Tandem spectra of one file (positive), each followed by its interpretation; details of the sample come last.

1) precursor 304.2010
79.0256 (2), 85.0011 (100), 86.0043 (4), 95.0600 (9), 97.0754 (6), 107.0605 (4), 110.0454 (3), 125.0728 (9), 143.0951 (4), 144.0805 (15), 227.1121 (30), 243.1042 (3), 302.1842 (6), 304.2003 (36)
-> Small ions: 144.0805 C10H10N+, 97.0754 C5H9N2+, 95.0600 C5H7N2+. tR 142 s.

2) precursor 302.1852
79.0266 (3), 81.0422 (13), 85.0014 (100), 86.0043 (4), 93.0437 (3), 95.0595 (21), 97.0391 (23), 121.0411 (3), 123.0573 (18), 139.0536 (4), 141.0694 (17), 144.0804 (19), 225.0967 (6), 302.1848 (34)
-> Small ions: 144.0804 C10H10N+, 141.0694 C11H9+, 97.0391 C4H5N2O+, 95.0595 C5H7N2+. tR 133 s.

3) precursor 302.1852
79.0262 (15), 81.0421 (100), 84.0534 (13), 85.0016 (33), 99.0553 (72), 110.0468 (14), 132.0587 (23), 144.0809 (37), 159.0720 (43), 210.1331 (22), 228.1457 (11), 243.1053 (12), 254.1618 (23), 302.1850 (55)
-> Small ions: 144.0809 C10H10N+, 99.0553 C4H7N2O+. tR 157 s.

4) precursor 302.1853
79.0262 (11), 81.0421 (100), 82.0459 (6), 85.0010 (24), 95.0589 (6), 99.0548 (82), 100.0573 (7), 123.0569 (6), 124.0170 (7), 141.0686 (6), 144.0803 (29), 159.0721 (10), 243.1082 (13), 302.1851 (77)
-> Small ions: 144.0803 C10H10N+, 99.0548 C4H7N2O+. tR 155 s.

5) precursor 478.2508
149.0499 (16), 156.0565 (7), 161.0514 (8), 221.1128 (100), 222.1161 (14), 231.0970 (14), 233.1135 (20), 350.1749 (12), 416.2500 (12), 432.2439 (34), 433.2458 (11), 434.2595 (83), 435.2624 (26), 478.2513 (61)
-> Precursor loses CO2 to 434.2595, CH2O2 to 432.2439. tR 158 s.

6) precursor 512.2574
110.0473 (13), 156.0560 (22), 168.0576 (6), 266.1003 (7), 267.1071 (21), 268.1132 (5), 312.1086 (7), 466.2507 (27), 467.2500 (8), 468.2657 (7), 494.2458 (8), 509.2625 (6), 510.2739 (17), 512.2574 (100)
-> Precursor loses H2O to 494.2458, CO2 to 468.2657, CH2O2 to 466.2507. tR 158 s.

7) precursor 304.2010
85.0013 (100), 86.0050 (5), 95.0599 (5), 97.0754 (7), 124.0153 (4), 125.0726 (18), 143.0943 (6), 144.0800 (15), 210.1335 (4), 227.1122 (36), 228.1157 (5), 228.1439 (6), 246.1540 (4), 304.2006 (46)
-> Small ions: 144.0800 C10H10N+, 97.0754 C5H9N2+. tR 143 s.

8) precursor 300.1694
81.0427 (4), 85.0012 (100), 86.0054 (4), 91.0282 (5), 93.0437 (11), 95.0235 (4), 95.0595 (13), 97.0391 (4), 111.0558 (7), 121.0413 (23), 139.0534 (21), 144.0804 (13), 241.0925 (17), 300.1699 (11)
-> Small ions: 144.0804 C10H10N+, 111.0558 C5H7N2O+, 95.0595 C5H7N2+. tR 138 s.

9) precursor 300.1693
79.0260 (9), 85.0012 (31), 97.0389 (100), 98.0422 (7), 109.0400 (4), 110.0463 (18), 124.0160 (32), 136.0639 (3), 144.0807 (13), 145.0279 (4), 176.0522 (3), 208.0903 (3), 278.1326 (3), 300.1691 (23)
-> Tentative composition C15H23N3NaO2+. tR 150 s.
Peak formulas, by exact mass: 300.1691 C15H23N3NaO2+ precursor | 145.0279 C9H5O2+ | 144.0807 C10H10N+ | 109.0400 C5H5N2O+ | 97.0389 C4H5N2O+ | 79.0260 C2H4N2Na+

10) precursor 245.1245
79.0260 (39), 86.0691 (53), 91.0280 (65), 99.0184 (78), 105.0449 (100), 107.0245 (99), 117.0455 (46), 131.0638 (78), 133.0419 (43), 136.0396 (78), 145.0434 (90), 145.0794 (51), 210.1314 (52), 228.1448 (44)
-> Small ions: 105.0449 C6H5N2+, 99.0184 C3H3N2O2+. tR 136 s.

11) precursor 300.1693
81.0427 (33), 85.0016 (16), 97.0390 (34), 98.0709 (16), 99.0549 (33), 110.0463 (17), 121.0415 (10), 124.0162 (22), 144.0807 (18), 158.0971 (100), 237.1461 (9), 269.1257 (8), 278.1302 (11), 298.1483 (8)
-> Tentative composition C15H23N3NaO2+. tR 153 s.
Peak formulas, by exact mass: 269.1257 C14H18N2NaO2+ (loss of CH5N) | 158.0971 C11H12N+ | 144.0807 C10H10N+ | 99.0549 C4H7N2O+ | 98.0709 C4H8N3+ | 97.0390 C4H5N2O+ | 81.0427 C2H6N2Na+

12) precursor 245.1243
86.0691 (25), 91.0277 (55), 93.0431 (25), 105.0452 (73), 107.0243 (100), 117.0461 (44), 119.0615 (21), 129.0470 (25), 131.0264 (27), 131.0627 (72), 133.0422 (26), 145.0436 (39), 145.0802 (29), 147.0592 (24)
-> Not annotated. tR 140 s.

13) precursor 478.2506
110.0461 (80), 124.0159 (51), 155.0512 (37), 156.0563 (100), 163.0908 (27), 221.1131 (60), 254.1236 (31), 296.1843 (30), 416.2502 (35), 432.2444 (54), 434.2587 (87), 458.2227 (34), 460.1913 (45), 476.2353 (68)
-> Precursor loses CO2 to 434.2587, CH2O2 to 432.2444. tR 160 s.

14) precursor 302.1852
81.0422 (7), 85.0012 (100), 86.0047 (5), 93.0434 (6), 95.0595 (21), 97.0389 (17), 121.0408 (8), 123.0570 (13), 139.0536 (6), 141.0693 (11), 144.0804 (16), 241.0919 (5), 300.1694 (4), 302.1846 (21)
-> Small ions: 144.0804 C10H10N+, 141.0693 C11H9+, 97.0389 C4H5N2O+, 95.0595 C5H7N2+. tR 136 s.

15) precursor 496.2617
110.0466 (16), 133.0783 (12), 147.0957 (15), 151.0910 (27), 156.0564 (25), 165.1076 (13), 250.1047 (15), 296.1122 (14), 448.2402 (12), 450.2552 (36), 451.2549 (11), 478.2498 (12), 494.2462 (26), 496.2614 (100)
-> Precursor loses H2O to 478.2498, CH2O2 to 450.2552. tR 161 s.

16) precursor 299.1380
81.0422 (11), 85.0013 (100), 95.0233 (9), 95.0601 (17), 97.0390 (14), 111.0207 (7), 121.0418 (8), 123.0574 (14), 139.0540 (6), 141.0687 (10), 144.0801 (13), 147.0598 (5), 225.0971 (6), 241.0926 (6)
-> Small ions: 144.0801 C10H10N+, 97.0390 C4H5N2O+, 95.0601 C5H7N2+, 95.0233 C4H3N2O+. tR 130 s.

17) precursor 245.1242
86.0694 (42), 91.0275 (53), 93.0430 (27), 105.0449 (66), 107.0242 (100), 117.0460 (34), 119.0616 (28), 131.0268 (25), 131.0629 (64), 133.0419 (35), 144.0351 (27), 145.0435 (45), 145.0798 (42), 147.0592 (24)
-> Small ions: 105.0449 C6H5N2+. tR 139 s.

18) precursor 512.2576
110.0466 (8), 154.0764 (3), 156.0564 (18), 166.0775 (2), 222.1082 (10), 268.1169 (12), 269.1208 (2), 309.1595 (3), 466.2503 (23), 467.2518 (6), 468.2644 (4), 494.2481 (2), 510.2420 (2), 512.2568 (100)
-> Precursor loses CH2O2 to 466.2503. Ranked ion formulas (unconfirmed): C28H35FN3O5+ (92% of fragment height). tR 162 s.

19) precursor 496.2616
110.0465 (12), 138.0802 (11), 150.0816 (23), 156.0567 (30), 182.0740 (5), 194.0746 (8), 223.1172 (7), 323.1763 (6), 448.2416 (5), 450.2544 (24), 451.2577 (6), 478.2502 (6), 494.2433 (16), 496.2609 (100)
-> Precursor loses H2O to 478.2502, CH2O2 to 450.2544. tR 167 s.

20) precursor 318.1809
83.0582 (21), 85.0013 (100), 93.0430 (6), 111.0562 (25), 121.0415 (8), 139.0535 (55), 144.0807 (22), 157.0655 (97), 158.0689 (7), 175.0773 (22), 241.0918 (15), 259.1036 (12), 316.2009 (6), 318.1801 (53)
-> Small ions: 144.0807 C10H10N+, 111.0562 C5H7N2O+. tR 143 s.

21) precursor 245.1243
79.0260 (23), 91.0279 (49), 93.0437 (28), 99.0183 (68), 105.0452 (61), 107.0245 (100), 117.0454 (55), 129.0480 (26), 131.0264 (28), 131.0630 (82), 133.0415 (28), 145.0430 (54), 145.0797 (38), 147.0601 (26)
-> Small ions: 99.0183 C3H3N2O2+. tR 134 s.

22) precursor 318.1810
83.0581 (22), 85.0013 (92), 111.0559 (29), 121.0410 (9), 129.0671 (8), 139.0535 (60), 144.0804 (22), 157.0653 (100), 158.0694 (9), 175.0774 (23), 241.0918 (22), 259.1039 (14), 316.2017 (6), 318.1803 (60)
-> Small ions: 144.0804 C10H10N+, 111.0559 C5H7N2O+. tR 140 s.

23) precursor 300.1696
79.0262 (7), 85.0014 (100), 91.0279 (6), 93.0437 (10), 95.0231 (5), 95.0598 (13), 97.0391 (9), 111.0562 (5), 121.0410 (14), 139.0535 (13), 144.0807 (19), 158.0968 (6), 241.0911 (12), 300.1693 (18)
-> Small ions: 158.0968 C11H12N+, 144.0807 C10H10N+, 97.0391 C4H5N2O+, 95.0598 C5H7N2+. tR 140 s.

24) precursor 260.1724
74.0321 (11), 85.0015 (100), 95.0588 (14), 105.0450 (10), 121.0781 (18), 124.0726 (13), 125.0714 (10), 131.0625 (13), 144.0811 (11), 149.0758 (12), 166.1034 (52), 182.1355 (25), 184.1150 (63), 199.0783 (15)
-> Small ions: 125.0714 C6H9N2O+. tR 155 s.

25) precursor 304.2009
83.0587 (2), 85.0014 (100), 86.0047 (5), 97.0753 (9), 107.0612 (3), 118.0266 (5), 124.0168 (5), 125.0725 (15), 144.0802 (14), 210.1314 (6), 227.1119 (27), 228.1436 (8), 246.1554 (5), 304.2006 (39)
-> Small ions: 144.0802 C10H10N+, 97.0753 C5H9N2+. tR 146 s.

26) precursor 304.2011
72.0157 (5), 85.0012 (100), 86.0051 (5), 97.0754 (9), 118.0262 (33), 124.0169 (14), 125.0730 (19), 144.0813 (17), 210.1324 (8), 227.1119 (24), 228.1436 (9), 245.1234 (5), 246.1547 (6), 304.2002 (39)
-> Small ions: 144.0813 C10H10N+, 97.0754 C5H9N2+. tR 148 s.

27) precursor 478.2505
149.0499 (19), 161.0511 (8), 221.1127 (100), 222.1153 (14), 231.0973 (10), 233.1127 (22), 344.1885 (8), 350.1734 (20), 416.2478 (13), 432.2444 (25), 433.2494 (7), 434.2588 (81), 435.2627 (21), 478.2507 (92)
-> Precursor loses CO2 to 434.2588, CH2O2 to 432.2444. tR 156 s.

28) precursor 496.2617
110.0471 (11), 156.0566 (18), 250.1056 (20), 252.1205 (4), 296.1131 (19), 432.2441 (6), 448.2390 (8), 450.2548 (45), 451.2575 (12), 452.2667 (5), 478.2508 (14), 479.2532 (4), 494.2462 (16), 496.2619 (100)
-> Precursor loses H2O to 478.2508, CH2O2 to 450.2548, CH2O2 + H2O to 432.2441. tR 159 s.

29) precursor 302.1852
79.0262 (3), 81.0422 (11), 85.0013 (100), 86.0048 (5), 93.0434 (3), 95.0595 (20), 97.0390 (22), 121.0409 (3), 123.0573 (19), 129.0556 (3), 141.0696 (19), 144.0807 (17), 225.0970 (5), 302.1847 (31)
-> Small ions: 144.0807 C10H10N+, 141.0696 C11H9+, 97.0390 C4H5N2O+, 95.0595 C5H7N2+. tR 135 s.

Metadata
Organism or sample type: Cantharellus subalbidus
Mass spectrometer: impact HD
Material: mushroom fruiting body tissue
Extract: methanol
Setting: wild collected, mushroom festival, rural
Title: Mount Pisgah Mushrooms 2019 Samples
